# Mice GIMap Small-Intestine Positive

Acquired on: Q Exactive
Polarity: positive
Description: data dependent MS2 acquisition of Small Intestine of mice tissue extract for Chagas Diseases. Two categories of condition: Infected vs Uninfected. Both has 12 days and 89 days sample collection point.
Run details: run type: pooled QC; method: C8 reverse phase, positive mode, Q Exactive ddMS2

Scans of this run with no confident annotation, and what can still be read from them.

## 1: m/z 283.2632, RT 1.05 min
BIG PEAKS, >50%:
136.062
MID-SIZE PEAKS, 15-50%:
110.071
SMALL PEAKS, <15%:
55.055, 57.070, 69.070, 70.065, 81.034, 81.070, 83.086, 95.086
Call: Main product ions: 69.070 C5H9+, 57.070 C4H9+, 55.055 C4H7+. Ion formula C18H35O2+; adduct and structure open. Some main peaks are unassigned, so the spectrum may be mixed.

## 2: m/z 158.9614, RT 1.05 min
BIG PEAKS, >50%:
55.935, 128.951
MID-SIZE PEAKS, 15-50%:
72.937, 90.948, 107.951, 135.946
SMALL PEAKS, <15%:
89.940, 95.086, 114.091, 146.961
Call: Likely iron adduct ion: FeC3H5NO3+. Confidence 0.97.

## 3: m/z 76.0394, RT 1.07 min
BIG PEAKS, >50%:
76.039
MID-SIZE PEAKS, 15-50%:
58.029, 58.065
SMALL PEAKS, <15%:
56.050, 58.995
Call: Neutral losses: H2O to 58.029. C2H6NO2+; most likely C2H5NO2 as [M+H]+. No structure assigned.

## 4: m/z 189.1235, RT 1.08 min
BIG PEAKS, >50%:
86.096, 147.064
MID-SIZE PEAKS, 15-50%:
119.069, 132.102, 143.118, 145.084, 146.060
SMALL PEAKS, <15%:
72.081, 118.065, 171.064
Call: Neutral losses: CH2O2 to 143.118. Assigned ions: 143.118 C7H15N2O+, 132.102 C6H14NO2+, 118.065 C8H8N+, 86.096 C5H12N+, 72.081 C4H10N+. [M+H]+ of C8H16N2O3; a weak lead is Gly-Ile, CCC(C)C(NC(=O)CN)C(=O)O or something close to it. Class: Carboxylic acids and derivatives. Confidence 0.58.
Candidates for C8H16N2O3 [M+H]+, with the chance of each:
Gly-Leu, CC(C)CC(NC(=O)CN)C(=O)O, p=0.30
Gly-Ile, CCC(C)C(NC(=O)CN)C(=O)O, p=0.11
none of these, p=0.59

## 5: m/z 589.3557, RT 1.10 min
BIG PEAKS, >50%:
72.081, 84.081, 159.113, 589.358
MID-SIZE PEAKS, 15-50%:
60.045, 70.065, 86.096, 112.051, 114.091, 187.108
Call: Tentative composition C26H49N6O9+. Another ion of the same compound would help confirm this. Confidence 0.78.

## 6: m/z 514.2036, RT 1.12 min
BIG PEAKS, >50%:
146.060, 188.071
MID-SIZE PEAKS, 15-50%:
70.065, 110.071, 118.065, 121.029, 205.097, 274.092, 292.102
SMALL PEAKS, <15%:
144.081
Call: Main product ions: 274.092 C11H16NO7+, 205.097 C11H13N2O2+, 188.071 C11H10NO2+, 146.060 C9H8NO+. Tentative composition C22H32N3O11+. Class: Carboxylic acids and derivatives. Confidence 0.69.

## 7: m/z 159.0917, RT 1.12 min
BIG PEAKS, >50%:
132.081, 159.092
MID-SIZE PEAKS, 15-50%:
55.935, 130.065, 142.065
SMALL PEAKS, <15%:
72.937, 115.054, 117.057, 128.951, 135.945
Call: Neutral losses: NH3 to 142.065, HCN to 132.081. Fragments: 142.065 C10H8N+, 132.081 C9H10N+, 130.065 C9H8N+, 115.054 C9H7+. C10H11N2+; most likely C10H10N2 as [M+H]+. No structure assigned. Confidence 0.78.
Candidates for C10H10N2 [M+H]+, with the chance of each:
1,2,3,4-tetrahydropyrrolo[2,3-b]indole, c1ccc2c3c([nH]c2c1)NCC3, p=0.14
none of these, p=0.86

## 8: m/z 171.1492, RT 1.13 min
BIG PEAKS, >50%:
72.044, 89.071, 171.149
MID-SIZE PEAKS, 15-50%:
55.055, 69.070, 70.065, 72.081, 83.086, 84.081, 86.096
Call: Main product ions: 89.071 C3H9N2O+, 72.044 C3H6NO+. C9H19N2O+; most likely C9H18N2O as [M+H]+. No structure assigned. Confidence 0.88.
Candidates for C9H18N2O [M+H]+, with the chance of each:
3-Cyclohexyl-1,1-dimethylurea, CN(C)C(=O)NC1CCCCC1, p=0.20
none of these, p=0.80

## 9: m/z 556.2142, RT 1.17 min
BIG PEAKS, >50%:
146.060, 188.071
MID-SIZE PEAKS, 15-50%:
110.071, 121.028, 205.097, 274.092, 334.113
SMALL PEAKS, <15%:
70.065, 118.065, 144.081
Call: By mass alone: 144.081 C10H10N+, 118.065 C8H8N+, 110.071 C5H8N3+, 70.065 C4H8N+. Often a marker: 110.071 (histidine immonium); isomers are possible. Tentative formulas, best first: C24H34N3O12+ (score 0.08, explains 100%).

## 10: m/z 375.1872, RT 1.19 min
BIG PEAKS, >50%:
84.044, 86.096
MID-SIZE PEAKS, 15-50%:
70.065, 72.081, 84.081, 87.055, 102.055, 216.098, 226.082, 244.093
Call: Fragment formulas: 244.093 C9H14N3O5+, 102.055 C4H8NO2+, 86.096 C5H12N+, 84.081 C5H10N+, 84.044 C4H6NO+, 72.081 C4H10N+. [M+H]+ of C15H26N4O7; a weak lead is Asn-Glu-Ile, CCC(C)C(NC(=O)C(CCC(=O)O)NC(=O)C(N)CC(N)=O)C(=O)O or something close to it. Confidence 0.51.

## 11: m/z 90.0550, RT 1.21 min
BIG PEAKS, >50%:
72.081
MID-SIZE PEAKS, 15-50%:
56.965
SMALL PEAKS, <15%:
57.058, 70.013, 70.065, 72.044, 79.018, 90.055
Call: Ion formula C3H8NO2+; adduct and structure open. May be an in-source fragment. Some main peaks are unassigned, so the spectrum may be mixed.

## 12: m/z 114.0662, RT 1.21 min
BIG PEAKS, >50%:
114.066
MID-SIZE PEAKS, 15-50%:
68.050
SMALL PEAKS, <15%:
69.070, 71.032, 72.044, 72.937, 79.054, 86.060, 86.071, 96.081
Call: Neutral losses: CO to 86.071. Fragments: 86.071 C3H8N3+, 72.044 C3H6NO+. Ion formula C4H8N3O+; adduct and structure open.

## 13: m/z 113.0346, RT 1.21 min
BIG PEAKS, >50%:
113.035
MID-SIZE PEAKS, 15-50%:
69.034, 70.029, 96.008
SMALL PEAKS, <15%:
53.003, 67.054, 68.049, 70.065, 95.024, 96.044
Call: Neutral losses: NH3 to 96.008, HNCO to 70.029. Assigned ions: 96.008 C4H2NO2+, 95.024 C4H3N2O+, 70.029 C3H4NO+. [M+H]+ of C4H4N2O2; a weak lead is Uracil, O=c1cc[nH]c(=O)[nH]1 or something close to it. Class: Diazines. Confidence 0.58.
Candidates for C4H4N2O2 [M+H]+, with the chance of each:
Uracil, O=c1cc[nH]c(=O)[nH]1, p=0.40
none of these, p=0.60

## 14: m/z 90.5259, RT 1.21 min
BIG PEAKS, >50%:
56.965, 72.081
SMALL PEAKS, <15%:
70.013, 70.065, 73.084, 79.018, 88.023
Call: No annotation.

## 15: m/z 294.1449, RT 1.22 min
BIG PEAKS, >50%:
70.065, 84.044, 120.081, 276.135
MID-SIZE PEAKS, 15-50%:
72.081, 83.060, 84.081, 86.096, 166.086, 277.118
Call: Neutral losses: NH3 to 277.118, H2O to 276.135. Assigned ions: 120.081 C8H10N+, 84.044 C4H6NO+, 70.065 C4H8N+. [M+H]+ of C14H19N3O4; a weak lead is Gln-Phe, NC(=O)CCC(N)C(=O)NC(Cc1ccccc1)C(=O)O or something close to it. Class: Carboxylic acids and derivatives. Confidence 0.65.
Candidates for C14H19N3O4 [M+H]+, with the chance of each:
Gln-Phe, NC(=O)CCC(N)C(=O)NC(Cc1ccccc1)C(=O)O, p=0.65
none of these, p=0.35

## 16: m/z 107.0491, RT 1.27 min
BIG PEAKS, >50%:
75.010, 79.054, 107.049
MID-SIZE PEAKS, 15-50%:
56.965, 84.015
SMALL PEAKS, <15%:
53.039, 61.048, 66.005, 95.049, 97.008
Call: Neutral losses: CO to 79.054. Main product ions: 79.054 C6H7+, 53.039 C4H5+. Ion formula C7H7O+; adduct and structure open.

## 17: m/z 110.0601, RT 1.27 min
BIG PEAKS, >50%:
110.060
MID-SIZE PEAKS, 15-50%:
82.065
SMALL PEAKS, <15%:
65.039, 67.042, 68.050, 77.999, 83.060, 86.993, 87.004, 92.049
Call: Neutral losses: H2O to 92.049, CO to 82.065, C2H2O to 68.050, CH3NO to 65.039. Fragments: 92.049 C6H6N+, 82.065 C5H8N+, 68.050 C4H6N+. Tentative composition C6H8NO+. Confidence 0.89.

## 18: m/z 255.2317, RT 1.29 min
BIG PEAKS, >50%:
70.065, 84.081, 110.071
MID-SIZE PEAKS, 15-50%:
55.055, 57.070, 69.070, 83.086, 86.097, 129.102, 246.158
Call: By mass alone: 83.086 C6H11+, 69.070 C5H9+, 57.070 C4H9+, 55.055 C4H7+.

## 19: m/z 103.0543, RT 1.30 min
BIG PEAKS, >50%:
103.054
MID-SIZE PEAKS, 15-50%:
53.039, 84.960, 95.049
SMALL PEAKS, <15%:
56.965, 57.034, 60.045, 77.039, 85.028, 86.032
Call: By mass alone: 77.039 C6H5+.

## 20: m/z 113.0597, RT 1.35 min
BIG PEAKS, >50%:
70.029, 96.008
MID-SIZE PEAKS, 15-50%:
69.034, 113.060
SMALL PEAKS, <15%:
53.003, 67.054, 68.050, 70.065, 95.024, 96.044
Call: Tentative composition C6H9O2+. May be an in-source fragment.

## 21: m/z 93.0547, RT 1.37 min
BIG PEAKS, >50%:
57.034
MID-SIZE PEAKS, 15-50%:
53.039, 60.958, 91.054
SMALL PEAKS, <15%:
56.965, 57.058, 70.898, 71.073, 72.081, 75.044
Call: Neutral losses: 2 H2O to 57.034. Peaks explained: 75.044 C3H7O2+, 57.034 C3H5O+. Likely Glycerol, OCC(O)CO (C3H8O3, [M+H]+). Class: Organooxygen compounds. Confidence 0.75.
Candidates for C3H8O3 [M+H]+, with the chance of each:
Glycerol, OCC(O)CO, p=0.75
none of these, p=0.25

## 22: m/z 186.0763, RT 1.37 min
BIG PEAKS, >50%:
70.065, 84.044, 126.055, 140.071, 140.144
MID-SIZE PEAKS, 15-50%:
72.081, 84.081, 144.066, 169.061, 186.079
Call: Neutral losses: C2H2O to 144.066, CH2O2 to 140.071, C2H4O2 to 126.055. Fragments: 140.071 C7H10NO2+, 126.055 C6H8NO2+, 84.044 C4H6NO+. Ion formula C8H12NO4+; adduct and structure open. Confidence 1.00.
Candidates, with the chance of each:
CC(=O)NC1C2OCC(O2)C(O)C1O as [M+H-H2O]+, p=0.08
N-Acetyl-D-Mannosamine, CC(=O)NC(C=O)C(O)C(O)C(O)CO as [M+H-2H2O]+, p=0.03
none of these, p=0.89

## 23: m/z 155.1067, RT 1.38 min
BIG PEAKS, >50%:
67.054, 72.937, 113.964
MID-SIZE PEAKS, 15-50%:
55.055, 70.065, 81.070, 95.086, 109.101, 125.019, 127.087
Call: Neutral losses: CH2O2 to 109.101, C2H4O2 to 95.086. By mass alone: 127.087 C6H11N2O+, 109.101 C8H13+, 95.086 C7H11+, 81.070 C6H9+, 67.054 C5H7+, 55.055 C4H7+.

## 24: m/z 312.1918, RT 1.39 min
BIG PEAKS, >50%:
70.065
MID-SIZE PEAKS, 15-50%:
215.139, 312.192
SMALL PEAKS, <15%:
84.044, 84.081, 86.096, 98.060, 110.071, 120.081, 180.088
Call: C15H26N3O4+; most likely C15H25N3O4 as [M+H]+. No structure assigned. This scan alone may not settle the call. Confidence 0.92.
Candidates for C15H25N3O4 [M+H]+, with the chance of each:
Pro-Val-Pro, CC(C)C(NC(=O)C1CCCN1)C(=O)N1CCCC1C(=O)O, p=0.30
Val-pro-pro, CC(C)C(N)C(=O)N1CCCC1C(=O)N1CCCC1C(=O)O, p=0.11
none of these, p=0.59

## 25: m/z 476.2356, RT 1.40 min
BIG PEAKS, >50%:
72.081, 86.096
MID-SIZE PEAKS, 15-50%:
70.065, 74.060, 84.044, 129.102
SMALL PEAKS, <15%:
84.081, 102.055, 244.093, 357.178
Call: Main product ions: 129.102 C6H13N2O+, 86.096 C5H12N+, 84.044 C4H6NO+, 74.060 C3H8NO+, 72.081 C4H10N+, 70.065 C4H8N+. C19H34N5O9+; most likely C19H33N5O9 as [M+H]+. No structure assigned. Confidence 0.88.

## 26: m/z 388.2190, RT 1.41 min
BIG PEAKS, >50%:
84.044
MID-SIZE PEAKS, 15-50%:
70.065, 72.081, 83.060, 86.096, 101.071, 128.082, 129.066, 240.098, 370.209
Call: Neutral losses: H2O to 370.209. Fragments: 86.096 C5H12N+, 84.044 C4H6NO+. [M+H]+ of C16H29N5O6; a weak lead is Gln-Gln-Ile, CCC(C)C(NC(=O)C(CCC(N)=O)NC(=O)C(N)CCC(N)=O)C(=O)O or something close to it. Confidence 0.50.
Candidates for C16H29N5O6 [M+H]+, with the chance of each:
Gln-Gln-Leu, CC(C)CC(NC(=O)C(CCC(N)=O)NC(=O)C(N)CCC(N)=O)C(=O)O, p=0.28
Gln-Gln-Ile, CCC(C)C(NC(=O)C(CCC(N)=O)NC(=O)C(N)CCC(N)=O)C(=O)O, p=0.15
none of these, p=0.57

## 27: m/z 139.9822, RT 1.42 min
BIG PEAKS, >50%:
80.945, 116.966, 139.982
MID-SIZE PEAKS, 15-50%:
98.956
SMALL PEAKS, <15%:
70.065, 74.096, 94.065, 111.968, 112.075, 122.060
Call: Reads as inorganic or metal-containing ion. Confidence 0.80.

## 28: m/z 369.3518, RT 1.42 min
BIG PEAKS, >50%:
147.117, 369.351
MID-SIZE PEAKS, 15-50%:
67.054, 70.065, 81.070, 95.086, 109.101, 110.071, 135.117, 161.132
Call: By mass alone: 161.132 C12H17+, 147.117 C11H15+, 135.117 C10H15+, 110.071 C5H8N3+, 109.101 C8H13+, 95.086 C7H11+, 81.070 C6H9+, 70.065 C4H8N+. Often a marker: 110.071 (histidine immonium), 70.065 (proline immonium); isomers are possible.

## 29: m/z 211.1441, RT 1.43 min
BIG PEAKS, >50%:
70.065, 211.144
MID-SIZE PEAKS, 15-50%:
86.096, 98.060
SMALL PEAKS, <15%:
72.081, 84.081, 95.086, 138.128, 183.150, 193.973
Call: Neutral losses: CO to 183.150. Peaks explained: 86.096 C5H12N+, 70.065 C4H8N+. Likely Cyclo(proline-leucine), CC(C)CC1NC(=O)C2CCCN2C1=O or a close isomer (C11H18N2O2, [M+H]+). Class: Carboxylic acids and derivatives. Confidence 0.87.
Candidates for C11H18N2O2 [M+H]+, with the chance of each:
Cyclo(proline-leucine), CC(C)CC1NC(=O)C2CCCN2C1=O, p=0.36
none of these, p=0.64

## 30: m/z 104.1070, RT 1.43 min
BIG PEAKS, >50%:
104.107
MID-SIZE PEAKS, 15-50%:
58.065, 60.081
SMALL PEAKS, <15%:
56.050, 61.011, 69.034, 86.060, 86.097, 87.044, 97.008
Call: Neutral losses: H2O to 86.097, C2H6O to 58.065. Assigned ions: 60.081 C3H10N+, 58.065 C3H8N+. [M]+ of C5H14NO; a weak lead is Choline, C[N+](C)(C)CCO or something close to it. Class: Organonitrogen compounds. Confidence 0.66.
Candidates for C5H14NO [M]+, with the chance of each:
Choline, C[N+](C)(C)CCO, p=0.46
none of these, p=0.54

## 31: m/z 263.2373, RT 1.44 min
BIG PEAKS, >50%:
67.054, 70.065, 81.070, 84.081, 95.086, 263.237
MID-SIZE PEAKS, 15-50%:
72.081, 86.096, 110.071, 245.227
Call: Neutral losses: H2O to 245.227. By mass alone: 95.086 C7H11+, 81.070 C6H9+, 67.054 C5H7+.

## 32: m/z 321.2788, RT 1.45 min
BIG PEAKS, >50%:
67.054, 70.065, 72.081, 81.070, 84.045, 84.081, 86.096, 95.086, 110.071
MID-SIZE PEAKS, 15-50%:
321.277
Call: By mass alone: 110.071 C5H8N3+, 95.086 C7H11+, 84.081 C5H10N+, 84.045 C4H6NO+, 81.070 C6H9+, 72.081 C4H10N+, 70.065 C4H8N+, 67.054 C5H7+. Often a marker: 110.071 (histidine immonium), 84.081 (lysine or pipecolate immonium), 84.045 (glutamate or glutamine fragment); isomers are possible.

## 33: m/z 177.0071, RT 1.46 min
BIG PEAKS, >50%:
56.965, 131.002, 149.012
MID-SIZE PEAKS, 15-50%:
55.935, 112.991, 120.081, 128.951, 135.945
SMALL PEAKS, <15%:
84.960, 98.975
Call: Reads as inorganic or metal-containing ion. Confidence 0.80.

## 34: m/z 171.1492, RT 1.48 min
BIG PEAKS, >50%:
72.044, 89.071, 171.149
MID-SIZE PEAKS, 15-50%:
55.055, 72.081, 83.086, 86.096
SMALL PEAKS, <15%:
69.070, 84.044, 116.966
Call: Fragment formulas: 89.071 C3H9N2O+, 72.044 C3H6NO+. C9H19N2O+; most likely C9H18N2O as [M+H]+. No structure assigned. Confidence 0.89.
Candidates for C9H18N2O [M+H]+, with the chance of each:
3-Cyclohexyl-1,1-dimethylurea, CN(C)C(=O)NC1CCCCC1, p=0.20
none of these, p=0.80
